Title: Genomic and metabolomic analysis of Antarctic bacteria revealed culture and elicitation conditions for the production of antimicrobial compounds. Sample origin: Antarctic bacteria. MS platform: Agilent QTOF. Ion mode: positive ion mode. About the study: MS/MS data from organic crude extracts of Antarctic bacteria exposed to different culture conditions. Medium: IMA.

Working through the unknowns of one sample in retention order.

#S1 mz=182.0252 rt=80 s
(50.015,18)
(51.022,100) C4H3+
(52.031,16)
(54.031,15)
(56.978,25) C2HS+
(57.986,36)
(58.995,22) C2H3S+
(63.023,12) C5H3+
(75.023,11)
(77.038,35) C6H5+
Call: C8H8NO2S+; most likely C8H7NO2S as [M+H]+. No structure assigned. This scan alone may not settle the call. Estimated probability 0.74.

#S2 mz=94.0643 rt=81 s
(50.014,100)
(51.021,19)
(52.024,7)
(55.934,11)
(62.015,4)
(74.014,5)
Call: Ion formula C6H8N+; adduct and structure open. Likely class: Benzene and substituted derivatives. This scan alone may not settle the call. Estimated probability 0.97.

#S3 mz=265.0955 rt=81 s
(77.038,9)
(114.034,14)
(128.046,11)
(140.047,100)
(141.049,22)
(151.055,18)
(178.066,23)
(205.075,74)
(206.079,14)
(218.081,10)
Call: Ion formula C16H13N2O2+; adduct and structure open. This scan alone may not settle the call. Much of the strong signal is not assigned to this ion.
